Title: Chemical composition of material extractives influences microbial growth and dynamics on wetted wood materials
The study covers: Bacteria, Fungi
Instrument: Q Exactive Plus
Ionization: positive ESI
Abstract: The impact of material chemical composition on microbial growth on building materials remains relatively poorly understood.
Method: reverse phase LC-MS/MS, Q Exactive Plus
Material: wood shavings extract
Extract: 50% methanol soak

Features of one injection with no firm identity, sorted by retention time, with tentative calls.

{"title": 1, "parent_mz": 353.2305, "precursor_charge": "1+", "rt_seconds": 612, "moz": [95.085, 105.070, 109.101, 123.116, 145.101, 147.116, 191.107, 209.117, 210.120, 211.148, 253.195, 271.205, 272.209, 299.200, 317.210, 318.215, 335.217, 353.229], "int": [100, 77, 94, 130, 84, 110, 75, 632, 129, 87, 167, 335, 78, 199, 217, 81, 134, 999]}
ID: Mass differences fit H2O to 335.217, 2 H2O to 317.210, 3 H2O to 299.200. Formula candidates: C20H33O5+ (score 0.71, explains 74%). Assuming C20H33O5+: peaks explained: 317.210 C20H29O3+, 299.200 C20H27O2+, 271.205 C19H27O+, 253.195 C19H25+, 209.117 C12H17O3+, 191.107 C12H15O2+, 147.116 C11H15+, 145.101 C11H13+, 123.116 C9H15+, 109.101 C8H13+, 105.070 C8H9+, 95.085 C7H11+. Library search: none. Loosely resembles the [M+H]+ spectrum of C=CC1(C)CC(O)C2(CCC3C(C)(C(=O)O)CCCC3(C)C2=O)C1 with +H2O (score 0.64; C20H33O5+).

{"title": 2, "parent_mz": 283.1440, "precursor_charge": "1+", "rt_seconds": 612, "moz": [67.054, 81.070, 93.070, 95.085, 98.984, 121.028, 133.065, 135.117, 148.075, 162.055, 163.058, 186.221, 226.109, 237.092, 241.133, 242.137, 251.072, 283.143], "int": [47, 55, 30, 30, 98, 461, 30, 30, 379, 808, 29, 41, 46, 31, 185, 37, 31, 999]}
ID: [M+H]+ of C17H18N2O2; best candidate, uncertain: N-[4-[4-(dimethylamino)benzoyl]phenyl]acetamide, CC(=O)Nc1ccc(C(=O)c2ccc(N(C)C)cc2)cc1. Likely class: Benzene and substituted derivatives. Confidence 0.54.
Candidates for C17H18N2O2 [M+H]+, with the chance of each: N-[4-[4-(dimethylamino)benzoyl]phenyl]acetamide, CC(=O)Nc1ccc(C(=O)c2ccc(N(C)C)cc2)cc1, p=0.54; none of these, p=0.46
Peak assignments: 67.054 = C5H7+; 81.070 = C6H9+; 121.028 = C7H5O2+; 148.075 = C9H10NO+; 162.055 = C9H8NO2+; 241.133 = C15H17N2O+ (loss of C2H2O); 283.143 = C17H19N2O2+ (precursor)

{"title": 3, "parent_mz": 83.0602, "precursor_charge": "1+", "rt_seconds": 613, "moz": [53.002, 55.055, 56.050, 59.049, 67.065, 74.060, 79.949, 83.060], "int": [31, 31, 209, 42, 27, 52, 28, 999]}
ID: Ion formula C4H7N2+; adduct and structure open. A better scan would help confirm this.

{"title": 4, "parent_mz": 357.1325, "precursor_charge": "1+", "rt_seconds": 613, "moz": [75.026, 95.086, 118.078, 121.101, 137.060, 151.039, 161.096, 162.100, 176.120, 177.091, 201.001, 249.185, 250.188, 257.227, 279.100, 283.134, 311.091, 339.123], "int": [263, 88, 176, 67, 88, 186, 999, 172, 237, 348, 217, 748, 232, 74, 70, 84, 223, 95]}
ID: Likely formula C20H20O6 ([M+H]+, ion C20H21O6+). Confidence 0.75.
Candidates for C20H20O6 [M+H]+, with the chance of each: Conidendrin, COc1cc(C2c3cc(O)c(OC)cc3CC3C(=O)OCC32)ccc1O, p=0.10; Pluviatilol, COc1cc(C2OCC3C(c4ccc5c(c4)OCO5)OCC23)ccc1O, p=0.04; none of these, p=0.86
Peak assignments: 95.086 = C7H11+; 121.101 = C9H13+; 137.060 = C8H9O2+; 151.039 = C8H7O3+; 161.096 = C11H13O+; 177.091 = C11H13O2+; 279.100 = C18H15O3+ (loss of C2H6O3); 283.134 = C18H19O3+ (loss of C2H2O3); 311.091 = C18H15O5+ (loss of C2H6O); 339.123 = C20H19O5+ (loss of H2O)

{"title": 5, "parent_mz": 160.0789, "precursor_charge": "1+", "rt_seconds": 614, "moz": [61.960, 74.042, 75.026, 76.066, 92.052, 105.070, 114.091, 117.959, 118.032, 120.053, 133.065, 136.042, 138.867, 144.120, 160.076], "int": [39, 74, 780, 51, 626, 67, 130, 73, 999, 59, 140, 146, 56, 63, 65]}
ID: Tentative composition C7H14NOS+. Confidence 0.57.
Peak assignments: 75.026 = C3H7S+ (loss of C4H7NO); 92.052 = C3H10NS+ (loss of C4H4O); 114.091 = C6H12NO+ (loss of CH2S); 118.032 = C4H8NOS+ (loss of C3H6)

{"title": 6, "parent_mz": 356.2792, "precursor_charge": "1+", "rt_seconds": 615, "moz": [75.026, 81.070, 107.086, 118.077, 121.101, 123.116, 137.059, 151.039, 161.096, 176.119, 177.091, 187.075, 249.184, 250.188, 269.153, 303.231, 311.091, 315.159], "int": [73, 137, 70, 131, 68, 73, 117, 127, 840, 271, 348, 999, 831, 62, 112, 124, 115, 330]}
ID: Tentative composition C20H38NO4+. A better scan would help confirm this.

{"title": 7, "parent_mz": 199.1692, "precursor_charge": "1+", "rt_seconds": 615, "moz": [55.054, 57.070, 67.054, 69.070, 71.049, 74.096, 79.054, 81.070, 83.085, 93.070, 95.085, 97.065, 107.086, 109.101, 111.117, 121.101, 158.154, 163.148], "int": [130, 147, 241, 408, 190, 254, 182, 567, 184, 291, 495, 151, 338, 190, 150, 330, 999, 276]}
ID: Likely formula C12H22O2 ([M+H]+, ion C12H23O2+). Confidence 0.93.
Peak assignments: 55.054 = C4H7+; 57.070 = C4H9+; 67.054 = C5H7+; 69.070 = C5H9+; 71.049 = C4H7O+; 79.054 = C6H7+; 81.070 = C6H9+; 83.085 = C6H11+; 93.070 = C7H9+; 95.085 = C7H11+; 97.065 = C6H9O+; 107.086 = C8H11+ (loss of C4H12O2); 109.101 = C8H13+ (loss of C4H10O2); 111.117 = C8H15+ (loss of C4H8O2); 121.101 = C9H13+ (loss of C3H10O2); 163.148 = C12H19+ (loss of 2 H2O)

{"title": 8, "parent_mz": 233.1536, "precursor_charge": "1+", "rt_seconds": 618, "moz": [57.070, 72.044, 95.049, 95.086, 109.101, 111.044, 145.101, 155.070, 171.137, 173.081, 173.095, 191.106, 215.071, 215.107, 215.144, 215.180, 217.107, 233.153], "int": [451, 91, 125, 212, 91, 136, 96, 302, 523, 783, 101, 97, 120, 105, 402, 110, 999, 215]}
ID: Ion formula C15H21O2+; adduct and structure open.

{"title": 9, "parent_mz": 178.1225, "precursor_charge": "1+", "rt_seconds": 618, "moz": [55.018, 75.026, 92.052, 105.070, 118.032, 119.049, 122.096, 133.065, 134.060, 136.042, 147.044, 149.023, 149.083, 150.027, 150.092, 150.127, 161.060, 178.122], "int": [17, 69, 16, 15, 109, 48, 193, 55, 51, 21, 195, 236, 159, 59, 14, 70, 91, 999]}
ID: Ion formula C11H16NO+; adduct and structure open.

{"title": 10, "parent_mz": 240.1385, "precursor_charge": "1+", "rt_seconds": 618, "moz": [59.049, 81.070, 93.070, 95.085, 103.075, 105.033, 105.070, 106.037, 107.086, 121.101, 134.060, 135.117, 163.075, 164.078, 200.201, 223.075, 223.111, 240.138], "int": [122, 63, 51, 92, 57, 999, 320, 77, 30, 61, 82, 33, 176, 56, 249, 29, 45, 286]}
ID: Tentative composition C16H18NO+. Confidence 0.66.
Peak assignments: 59.049 = C3H7O+; 81.070 = C6H9+; 93.070 = C7H9+; 95.085 = C7H11+; 105.033 = C7H5O+; 105.070 = C8H9+; 121.101 = C9H13+; 134.060 = C8H8NO+; 223.111 = C16H15O+ (loss of NH3); 240.138 = C16H18NO+ (precursor)

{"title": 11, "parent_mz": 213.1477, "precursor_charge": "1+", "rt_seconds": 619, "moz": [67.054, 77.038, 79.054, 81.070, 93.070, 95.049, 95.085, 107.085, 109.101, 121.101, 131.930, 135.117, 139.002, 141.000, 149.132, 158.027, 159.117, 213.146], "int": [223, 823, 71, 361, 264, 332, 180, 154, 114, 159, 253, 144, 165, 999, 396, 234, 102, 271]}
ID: Likely formula C12H20O3 ([M+H]+, ion C12H21O3+). Confidence 0.72.
Candidates for C12H20O3 [M+H]+, with the chance of each: oxacyclotridecane-2,5-dione, O=C1CCCCCCCCOC(=O)CC1, p=0.04; oxacyclotridecane-2,3-dione, O=C1CCCCCCCCCCOC1=O, p=0.03; none of these, p=0.93
Peak assignments: 67.054 = C5H7+; 77.038 = C6H5+; 79.054 = C6H7+; 81.070 = C6H9+; 93.070 = C7H9+; 95.049 = C6H7O+; 95.085 = C7H11+; 107.085 = C8H11+; 109.101 = C8H13+; 121.101 = C9H13+ (loss of C3H8O3); 135.117 = C10H15+ (loss of C2H6O3); 149.132 = C11H17+ (loss of CH2O2 + H2O); 159.117 = C12H15+ (loss of 3 H2O); 213.146 = C12H21O3+ (precursor)

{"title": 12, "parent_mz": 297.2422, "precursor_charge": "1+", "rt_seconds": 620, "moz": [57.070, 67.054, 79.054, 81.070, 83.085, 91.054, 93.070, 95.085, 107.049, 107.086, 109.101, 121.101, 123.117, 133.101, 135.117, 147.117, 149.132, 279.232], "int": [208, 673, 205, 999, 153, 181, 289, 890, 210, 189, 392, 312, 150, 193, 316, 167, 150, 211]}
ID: A weak lead: FA 18:1;O2, C18H34O4, [M+H-H2O]+. Confidence 0.54.
Peak assignments: 57.070 = C4H9+; 67.054 = C5H7+; 79.054 = C6H7+; 81.070 = C6H9+; 83.085 = C6H11+; 91.054 = C7H7+; 93.070 = C7H9+; 95.085 = C7H11+; 107.049 = C7H7O+; 107.086 = C8H11+; 109.101 = C8H13+; 121.101 = C9H13+; 123.117 = C9H15+; 133.101 = C10H13+; 135.117 = C10H15+; 147.117 = C11H15+; 149.132 = C11H17+; 279.232 = C18H31O2+ (loss of H2O)

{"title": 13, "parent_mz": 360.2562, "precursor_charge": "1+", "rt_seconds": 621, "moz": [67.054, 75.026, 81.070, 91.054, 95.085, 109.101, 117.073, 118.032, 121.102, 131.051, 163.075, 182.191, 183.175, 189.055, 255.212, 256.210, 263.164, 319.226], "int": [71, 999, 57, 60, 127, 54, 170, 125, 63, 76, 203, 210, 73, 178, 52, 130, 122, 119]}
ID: Formula candidates: C19H38NO3S+ (score 0.64, explains 90%). Top candidate: [M+H]+ of C19H37NO3S. Assuming C19H38NO3S+: main product ions: 256.210 C15H30NS+, 183.175 C12H23O+, 182.191 C12H24N+, 163.075 C10H11O2+, 131.051 C6H11OS+, 121.102 C9H13+, 118.032 C4H8NOS+, 117.073 C6H13S+, 109.101 C8H13+, 95.085 C7H11+, 91.054 C7H7+, 81.070 C6H9+, 75.026 C3H7S+, 67.054 C5H7+. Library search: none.

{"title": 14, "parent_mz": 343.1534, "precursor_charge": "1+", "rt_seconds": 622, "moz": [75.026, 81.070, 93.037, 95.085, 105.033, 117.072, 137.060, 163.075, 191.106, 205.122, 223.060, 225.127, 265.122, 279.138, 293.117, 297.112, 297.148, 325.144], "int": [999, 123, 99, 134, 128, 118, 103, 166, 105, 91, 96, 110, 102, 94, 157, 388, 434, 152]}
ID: Tentative composition C20H23O5+. Confidence 0.87.
Candidates for C20H24O6 [M+H-H2O]+, with the chance of each: Triptolide, CC(C)C12OC1C1OC13C1(C)CCC4=C(COC4=O)C1CC1OC13C2O, p=0.10; Sculponeatin A, C=C1C(=O)C23CC1CC(O)C2C12COC4OCC(C)(CCC1OC3=O)C42, p=0.06; none of these, p=0.84
Peak assignments: 81.070 = C6H9+; 95.085 = C7H11+; 105.033 = C7H5O+; 137.060 = C8H9O2+; 163.075 = C10H11O2+; 191.106 = C12H15O2+; 205.122 = C13H17O2+; 223.060 = C11H11O5+; 225.127 = C16H17O+; 265.122 = C18H17O2+ (loss of C2H6O3); 279.138 = C19H19O2+ (loss of CH2O2 + H2O); 293.117 = C19H17O3+ (loss of CH6O2); 297.112 = C18H17O4+ (loss of C2H6O); 297.148 = C19H21O3+ (loss of CH2O2); 325.144 = C20H21O4+ (loss of H2O)

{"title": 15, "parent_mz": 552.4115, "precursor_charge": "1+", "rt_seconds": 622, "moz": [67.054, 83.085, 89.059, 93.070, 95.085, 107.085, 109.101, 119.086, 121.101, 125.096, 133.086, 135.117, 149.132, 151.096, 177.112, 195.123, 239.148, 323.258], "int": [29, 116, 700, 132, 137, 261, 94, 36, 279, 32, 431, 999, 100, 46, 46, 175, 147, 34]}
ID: Tentative composition C28H58NO9+. Confidence 0.64.
Peak assignments: 83.085 = C6H11+; 89.059 = C4H9O2+; 93.070 = C7H9+; 95.085 = C7H11+; 107.085 = C8H11+; 109.101 = C8H13+; 121.101 = C9H13+; 133.086 = C6H13O3+; 135.117 = C10H15+; 149.132 = C11H17+; 151.096 = C6H15O4+; 177.112 = C8H17O4+; 195.123 = C8H19O5+; 239.148 = C10H23O6+

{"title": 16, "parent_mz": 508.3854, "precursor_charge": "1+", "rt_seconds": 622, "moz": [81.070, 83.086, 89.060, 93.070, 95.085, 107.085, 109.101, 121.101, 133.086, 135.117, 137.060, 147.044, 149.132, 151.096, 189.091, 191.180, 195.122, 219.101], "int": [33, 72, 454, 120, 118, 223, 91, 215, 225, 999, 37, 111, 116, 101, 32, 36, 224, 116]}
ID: Likely formula C26H50O8 ([M+NH4]+, ion C26H54NO8+). Confidence 0.75.
Peak assignments: 83.086 = C6H11+; 89.060 = C4H9O2+; 93.070 = C7H9+; 95.085 = C7H11+; 107.085 = C8H11+; 109.101 = C8H13+; 121.101 = C9H13+; 133.086 = C6H13O3+; 135.117 = C10H15+; 147.044 = C9H7O2+; 149.132 = C11H17+; 151.096 = C6H15O4+; 195.122 = C8H19O5+; 219.101 = C13H15O3+

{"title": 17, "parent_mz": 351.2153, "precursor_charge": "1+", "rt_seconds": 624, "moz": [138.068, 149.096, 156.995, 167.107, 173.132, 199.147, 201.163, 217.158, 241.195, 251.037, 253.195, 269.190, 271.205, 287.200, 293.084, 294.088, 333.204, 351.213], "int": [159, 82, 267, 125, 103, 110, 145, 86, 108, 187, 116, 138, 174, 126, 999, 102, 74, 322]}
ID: Tentative composition C20H31O5+.

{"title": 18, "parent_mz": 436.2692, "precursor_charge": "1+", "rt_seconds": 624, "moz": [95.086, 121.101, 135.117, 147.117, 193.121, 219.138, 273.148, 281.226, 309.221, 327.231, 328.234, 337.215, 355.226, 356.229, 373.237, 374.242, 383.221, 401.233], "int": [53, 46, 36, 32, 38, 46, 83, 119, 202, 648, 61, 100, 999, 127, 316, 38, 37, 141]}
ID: [M+NH4]+ of C24H34O6; a weak lead is CC(C)C1=CC23CCC4C(C)(C(=O)O)CCCC4(C)C2CC1C(C(=O)O)C3C(=O)O or something close to it. Confidence 0.50.
Candidates for C24H34O6 [M+NH4]+, with the chance of each: CC(C)C1=CC23CCC4C(C)(C(=O)O)CCCC4(C)C2CC1C(C(=O)O)C3C(=O)O, p=0.36; CC(C)C1=CC23CCC4C(C)(C(=O)O)CCCC4(C)C2CC1C(OC=O)C3C(=O)O, p=0.06; CC(C)C12C=C3C(CC4C(C)(C(=O)O)CCCC4(C)C3CC1)C(C(=O)O)C2C(=O)O, p=0.04; none of these, p=0.54
Peak assignments: 95.086 = C7H11+; 121.101 = C9H13+; 219.138 = C14H19O2+; 273.148 = C17H21O3+; 281.226 = C21H29+; 309.221 = C22H29O+; 327.231 = C22H31O2+; 337.215 = C23H29O2+ (loss of CH9NO4); 355.226 = C23H31O3+ (loss of CH7NO3); 373.237 = C23H33O4+ (loss of CH5NO2); 401.233 = C24H33O5+ (loss of H2O + NH3)

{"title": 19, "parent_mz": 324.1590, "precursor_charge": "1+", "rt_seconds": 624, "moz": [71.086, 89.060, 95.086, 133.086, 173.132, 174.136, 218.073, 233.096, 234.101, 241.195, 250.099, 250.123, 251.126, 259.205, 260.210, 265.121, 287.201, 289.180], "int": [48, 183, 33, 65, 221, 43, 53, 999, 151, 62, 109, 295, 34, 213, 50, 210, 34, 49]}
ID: Tentative composition C20H22NO3+. Confidence 0.51.
Peak assignments: 71.086 = C5H11+; 173.132 = C13H17+; 233.096 = C17H13O+ (loss of C3H9NO2); 250.123 = C17H16NO+ (loss of C3H6O2); 265.121 = C18H17O2+ (loss of C2H5NO)

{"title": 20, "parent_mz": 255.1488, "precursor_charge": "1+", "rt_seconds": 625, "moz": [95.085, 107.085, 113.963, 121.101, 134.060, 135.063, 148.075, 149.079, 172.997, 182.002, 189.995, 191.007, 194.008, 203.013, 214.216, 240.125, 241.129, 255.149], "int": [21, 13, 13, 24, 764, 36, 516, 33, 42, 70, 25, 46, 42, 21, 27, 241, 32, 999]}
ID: [M+H]+ of C16H18N2O; best candidate, uncertain: N,N-dimethyl-4-[4-(methylamino)benzoyl]aniline, CNc1ccc(C(=O)c2ccc(N(C)C)cc2)cc1. Likely class: Benzene and substituted derivatives. Confidence 0.63.
Candidates for C16H18N2O [M+H]+, with the chance of each: N,N-dimethyl-4-[4-(methylamino)benzoyl]aniline, CNc1ccc(C(=O)c2ccc(N(C)C)cc2)cc1, p=0.63; none of these, p=0.37
Peak assignments: 134.060 = C8H8NO+; 148.075 = C9H10NO+; 255.149 = C16H19N2O+ (precursor)

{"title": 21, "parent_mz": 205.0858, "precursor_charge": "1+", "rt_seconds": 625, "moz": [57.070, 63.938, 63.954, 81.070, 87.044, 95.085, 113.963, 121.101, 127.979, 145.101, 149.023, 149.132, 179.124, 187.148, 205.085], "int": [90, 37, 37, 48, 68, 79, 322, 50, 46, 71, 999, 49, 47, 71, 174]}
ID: Likely Monobutyl phthalate, CCCCOC(=O)c1ccccc1C(=O)O (C12H14O4, [M+H-H2O]+). Likely class: Benzene and substituted derivatives. Confidence 0.70.
Candidates for C12H14O4 [M+H-H2O]+, with the chance of each: Monobutyl phthalate, CCCCOC(=O)c1ccccc1C(=O)O, p=0.70; none of these, p=0.30
Peak assignments: 57.070 = C4H9+ (piece *CCCC); 81.070 = C6H9+; 87.044 = C4H7O2+; 121.101 = C9H13+ (loss of C3O3); 149.023 = C8H5O3+ (piece *C(=O)c1ccccc1C(=O)O); 205.085 = C12H13O3+ (precursor)

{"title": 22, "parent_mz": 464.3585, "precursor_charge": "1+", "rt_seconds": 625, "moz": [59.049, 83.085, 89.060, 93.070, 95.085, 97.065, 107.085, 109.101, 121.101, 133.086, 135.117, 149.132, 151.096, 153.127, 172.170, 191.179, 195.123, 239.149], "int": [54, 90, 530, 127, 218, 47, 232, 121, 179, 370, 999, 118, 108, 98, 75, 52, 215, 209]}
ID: Formula candidates: C24H50NO7+ (score 0.55, explains 100%). Top candidate: [M+NH4]+ of C24H46O7. Assuming C24H50NO7+: main product ions: 239.149 C10H23O6+, 195.123 C8H19O5+, 191.179 C14H23+, 172.170 C10H22NO+, 153.127 C10H17O+, 151.096 C6H15O4+, 149.132 C11H17+, 135.117 C10H15+, 121.101 C9H13+, 109.101 C8H13+, 107.085 C8H11+, 97.065 C6H9O+, 95.085 C7H11+, 93.070 C7H9+, 83.085 C6H11+, 59.049 C3H7O+. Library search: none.

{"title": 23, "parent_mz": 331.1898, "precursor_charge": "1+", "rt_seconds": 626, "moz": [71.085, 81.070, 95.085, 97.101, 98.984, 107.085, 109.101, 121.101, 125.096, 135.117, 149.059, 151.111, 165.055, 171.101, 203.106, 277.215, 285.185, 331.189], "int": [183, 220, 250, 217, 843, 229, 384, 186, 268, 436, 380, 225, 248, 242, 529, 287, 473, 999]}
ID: Ion formula C20H27O4+; adduct and structure open. Confidence 1.00.
Peak assignments: 71.085 = C5H11+; 81.070 = C6H9+; 95.085 = C7H11+; 97.101 = C7H13+; 107.085 = C8H11+; 109.101 = C8H13+; 121.101 = C9H13+; 125.096 = C8H13O+; 135.117 = C10H15+; 149.059 = C9H9O2+; 151.111 = C10H15O+; 165.055 = C9H9O3+; 171.101 = C9H15O3+; 203.106 = C13H15O2+; 285.185 = C19H25O2+ (loss of CH2O2); 331.189 = C20H27O4+ (precursor)

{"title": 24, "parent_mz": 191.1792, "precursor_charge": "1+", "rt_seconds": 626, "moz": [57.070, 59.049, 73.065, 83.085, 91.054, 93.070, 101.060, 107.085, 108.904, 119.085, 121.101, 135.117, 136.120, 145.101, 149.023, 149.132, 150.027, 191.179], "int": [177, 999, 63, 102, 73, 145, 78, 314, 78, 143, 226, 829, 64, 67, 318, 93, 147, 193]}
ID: Tentative composition C14H23+. Possibly formed in the source. Confidence 0.83.
Peak assignments: 57.070 = C4H9+; 83.085 = C6H11+; 91.054 = C7H7+; 93.070 = C7H9+ (loss of C7H14); 107.085 = C8H11+ (loss of C6H12); 119.085 = C9H11+ (loss of C5H12); 121.101 = C9H13+ (loss of C5H10); 135.117 = C10H15+ (loss of C4H8); 149.132 = C11H17+ (loss of C3H6); 191.179 = C14H23+ (precursor)

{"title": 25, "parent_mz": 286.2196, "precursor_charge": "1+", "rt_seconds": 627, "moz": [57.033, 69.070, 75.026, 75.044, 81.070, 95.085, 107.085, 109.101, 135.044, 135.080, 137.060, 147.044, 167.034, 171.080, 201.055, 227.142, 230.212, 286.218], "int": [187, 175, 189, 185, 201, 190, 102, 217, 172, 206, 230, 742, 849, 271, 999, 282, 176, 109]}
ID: Tentative composition C12H32NO6+. Another ion of the same compound would help confirm this.
